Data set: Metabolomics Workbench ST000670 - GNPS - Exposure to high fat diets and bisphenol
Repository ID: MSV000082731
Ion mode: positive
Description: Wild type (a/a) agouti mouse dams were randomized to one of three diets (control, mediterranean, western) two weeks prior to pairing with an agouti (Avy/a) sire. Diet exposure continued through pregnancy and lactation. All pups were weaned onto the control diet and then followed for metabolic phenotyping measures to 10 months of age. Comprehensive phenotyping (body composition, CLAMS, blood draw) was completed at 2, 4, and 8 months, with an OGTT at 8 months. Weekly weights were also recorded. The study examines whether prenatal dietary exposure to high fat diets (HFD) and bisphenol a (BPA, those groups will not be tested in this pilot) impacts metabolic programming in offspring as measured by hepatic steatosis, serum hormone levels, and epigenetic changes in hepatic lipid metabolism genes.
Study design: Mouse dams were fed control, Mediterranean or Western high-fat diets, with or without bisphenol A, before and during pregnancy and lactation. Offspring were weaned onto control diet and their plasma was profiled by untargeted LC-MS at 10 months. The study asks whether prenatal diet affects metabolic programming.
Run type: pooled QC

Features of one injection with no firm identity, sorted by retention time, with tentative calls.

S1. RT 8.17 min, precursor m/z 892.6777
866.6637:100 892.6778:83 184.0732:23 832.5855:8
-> Tentatively the lipid PC 44:5 (C52H94NO8P, [M+H]+).
Fragment ions: 892.6778: precursor | 866.6637: C50H93NO8P+ | 184.0732: C5H15NO4P+

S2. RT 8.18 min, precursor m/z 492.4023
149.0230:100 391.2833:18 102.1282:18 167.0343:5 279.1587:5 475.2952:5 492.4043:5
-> Tentative composition C30H54NO4+. This scan alone may not settle the call.
Fragment ions: 492.4043: precursor | 391.2833: C24H39O4+ | 279.1587: C16H23O4+ | 167.0343: C8H7O4+ | 149.0230: C8H5O3+ | 102.1282: C6H16N+

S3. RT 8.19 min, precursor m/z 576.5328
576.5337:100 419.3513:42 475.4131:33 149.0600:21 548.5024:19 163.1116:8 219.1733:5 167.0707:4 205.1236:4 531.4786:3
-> Tentative composition C37H70NO3+.
Fragment ions: 576.5337: precursor | 548.5024: C35H66NO3+ | 531.4786: C35H63O3+ | 475.4131: C31H55O3+ | 419.3513: C27H47O3+ | 219.1733: C15H23O+ | 167.0707: C9H11O3+ | 163.1116: C11H15O+ | 149.0600: C9H9O2+

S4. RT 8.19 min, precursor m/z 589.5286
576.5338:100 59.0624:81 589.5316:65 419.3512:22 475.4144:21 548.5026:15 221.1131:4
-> Composition C37H69N2O3+; not identified further. Another ion of the same compound would help confirm this. Much of the strong signal is not assigned to this ion.

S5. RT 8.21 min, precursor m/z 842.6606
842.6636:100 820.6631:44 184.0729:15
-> Tentative composition C48H93NO8P+. This scan alone may not settle the call.

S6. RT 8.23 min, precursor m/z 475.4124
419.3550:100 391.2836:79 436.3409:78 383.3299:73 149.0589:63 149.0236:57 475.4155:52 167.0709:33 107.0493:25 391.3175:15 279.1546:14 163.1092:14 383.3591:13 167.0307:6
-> Tentative composition C31H55O3+. This scan alone may not settle the call.

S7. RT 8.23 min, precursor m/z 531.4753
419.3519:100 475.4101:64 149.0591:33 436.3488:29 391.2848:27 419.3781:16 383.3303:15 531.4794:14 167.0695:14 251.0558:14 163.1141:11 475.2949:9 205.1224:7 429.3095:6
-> Tentative composition C35H63O3+. This scan alone may not settle the call.

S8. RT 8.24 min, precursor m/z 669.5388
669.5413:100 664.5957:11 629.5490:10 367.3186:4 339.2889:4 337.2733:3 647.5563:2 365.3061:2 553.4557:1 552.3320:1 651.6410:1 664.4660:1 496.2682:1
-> Composition C41H74NaO5+; not identified further. Likely class: Glycerolipids.
Fragment ions: 669.5413: precursor | 365.3061: C23H41O3+ | 339.2889: C21H39O3+ | 337.2733: C21H37O3+

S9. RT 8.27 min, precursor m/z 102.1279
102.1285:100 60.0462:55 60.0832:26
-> Tentative composition C6H16N+.

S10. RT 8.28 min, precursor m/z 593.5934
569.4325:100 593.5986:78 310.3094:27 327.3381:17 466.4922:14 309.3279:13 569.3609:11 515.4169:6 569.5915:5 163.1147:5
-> Tentative composition C38H77N2O2+. This scan alone may not settle the call.

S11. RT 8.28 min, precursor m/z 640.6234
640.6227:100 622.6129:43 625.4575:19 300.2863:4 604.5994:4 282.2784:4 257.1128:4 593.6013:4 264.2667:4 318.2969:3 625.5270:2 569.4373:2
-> Likely formula C40H81NO4 ([M+H]+, ion C40H82NO4+). Likely class: Sphingolipids.
Fragment ions: 640.6227: precursor | 622.6129: C40H80NO3+ | 604.5994: C40H78NO2+ | 282.2784: C18H36NO+

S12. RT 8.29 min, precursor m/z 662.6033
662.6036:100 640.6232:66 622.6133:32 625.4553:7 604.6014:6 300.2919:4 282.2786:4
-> Composition C40H81NNaO4+; not identified further. Another ion of the same compound would help confirm this.

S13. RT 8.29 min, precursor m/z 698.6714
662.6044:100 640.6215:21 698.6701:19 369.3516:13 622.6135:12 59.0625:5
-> Likely inorganic or metal-containing ion. This scan alone may not settle the call.

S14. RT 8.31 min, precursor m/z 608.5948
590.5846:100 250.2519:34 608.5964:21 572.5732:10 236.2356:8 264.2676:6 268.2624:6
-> Tentatively the lipid Cer 39:1;O2 (C39H77NO3, [M+H]+).
Fragment ions: 608.5964: precursor | 590.5846: C39H76NO2+ | 572.5732: C39H74NO+ | 268.2624: C17H34NO+ | 264.2676: C18H34N+ | 250.2519: C17H32N+

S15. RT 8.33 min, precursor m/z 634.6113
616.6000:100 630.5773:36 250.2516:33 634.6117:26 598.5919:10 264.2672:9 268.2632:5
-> Likely formula C41H79NO3 ([M+H]+, ion C41H80NO3+). Likely class: Sphingolipids.
Fragment ions: 634.6117: precursor | 616.6000: C41H78NO2+ | 598.5919: C41H76NO+ | 268.2632: C17H34NO+ | 264.2672: C18H34N+ | 250.2516: C17H32N+

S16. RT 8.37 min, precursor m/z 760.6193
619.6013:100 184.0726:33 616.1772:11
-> Tentative composition C43H87NO7P+. This scan alone may not settle the call.
Fragment ions: 619.6013: C41H79O3+ | 184.0726: C5H15NO4P+

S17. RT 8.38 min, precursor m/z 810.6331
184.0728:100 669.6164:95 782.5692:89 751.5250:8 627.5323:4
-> Tentative composition C47H89NO7P+. Likely class: Glycerophospholipids. This scan alone may not settle the call.
Fragment ions: 669.6164: C45H81O3+ | 627.5323: C41H71O4+ | 184.0728: C5H15NO4P+

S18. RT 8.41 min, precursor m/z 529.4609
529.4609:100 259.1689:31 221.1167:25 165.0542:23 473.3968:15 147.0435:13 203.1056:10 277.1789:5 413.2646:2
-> [M+H]+ of C35H60O3; a weak lead is CCCCCCCCCCCCCCCCCCOC(=O)C=Cc1cc(C(C)(C)C)c(O)c(C(C)(C)C)c1 or something close to it.
Possible structures for C35H60O3 [M+H]+ (probability): CCCCCCCCCCCCCCCCCCOC(=O)C=Cc1cc(C(C)(C)C)c(O)c(C(C)(C)C)c1: 69% | not listed: 31%
Fragment ions: 529.4609: precursor | 473.3968: C31H53O3+ | 277.1789: C17H25O3+ | 259.1689: C17H23O2+ | 221.1167: C13H17O3+ | 203.1056: C13H15O2+ | 165.0542: C9H9O3+ | 147.0435: C9H7O2+

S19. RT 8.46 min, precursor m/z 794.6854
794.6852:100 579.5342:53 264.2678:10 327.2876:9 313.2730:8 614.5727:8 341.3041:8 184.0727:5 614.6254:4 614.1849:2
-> Probably HexCer 42:1;O2, C48H93NO8, as [M+H-H2O]+.
Fragment ions: 794.6852: precursor | 614.6254: C42H80NO+ | 614.5727: C37H76NO5+ | 579.5342: C37H71O4+ | 341.3041: C21H41O3+ | 327.2876: C20H39O3+ | 313.2730: C19H37O3+ | 264.2678: C18H34N+ | 184.0727: C9H12O4+•

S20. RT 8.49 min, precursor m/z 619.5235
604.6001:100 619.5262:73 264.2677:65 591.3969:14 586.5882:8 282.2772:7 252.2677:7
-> Tentative composition C37H72NaO5+. This scan alone may not settle the call. Much of the strong signal is not assigned to this ion.

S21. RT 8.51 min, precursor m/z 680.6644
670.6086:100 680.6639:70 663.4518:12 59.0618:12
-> Likely inorganic or metal-containing ion. This scan alone may not settle the call.

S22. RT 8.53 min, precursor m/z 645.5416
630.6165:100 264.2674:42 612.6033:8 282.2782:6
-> Composition C39H74NaO5+; not identified further. Another ion of the same compound would help confirm this.

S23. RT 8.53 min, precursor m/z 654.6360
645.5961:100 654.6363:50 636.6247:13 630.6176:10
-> Composition C41H84NO4+; not identified further. Much of the strong signal is not assigned to this ion.

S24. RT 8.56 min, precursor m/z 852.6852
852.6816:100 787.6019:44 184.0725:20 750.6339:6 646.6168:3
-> Tentative composition C50H95NO7P+. This scan alone may not settle the call.

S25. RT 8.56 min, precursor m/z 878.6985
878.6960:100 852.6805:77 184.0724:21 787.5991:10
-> Probably PC O-44:5, C52H96NO7P, as [M+H]+.
Fragment ions: 878.6960: precursor | 852.6805: C50H95NO7P+ | 184.0724: C5H15NO4P+

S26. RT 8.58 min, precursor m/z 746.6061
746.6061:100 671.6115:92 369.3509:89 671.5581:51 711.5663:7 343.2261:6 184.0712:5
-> Probably CE 22:6;O2, C49H76O4, as [M+NH4]+. This scan alone may not settle the call.
Fragment ions: 746.6061: precursor | 671.6115: C48H79O+ | 369.3509: C27H45+ | 343.2261: C22H31O3+

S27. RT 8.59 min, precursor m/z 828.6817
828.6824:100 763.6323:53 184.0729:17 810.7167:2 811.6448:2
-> Tentative composition C48H95NO7P+.

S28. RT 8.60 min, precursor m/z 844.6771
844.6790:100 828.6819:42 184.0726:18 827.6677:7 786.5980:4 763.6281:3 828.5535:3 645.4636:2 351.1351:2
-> Tentative composition C48H95NO8P+.

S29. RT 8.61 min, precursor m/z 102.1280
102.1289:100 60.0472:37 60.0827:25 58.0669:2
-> Tentative composition C6H16N+.
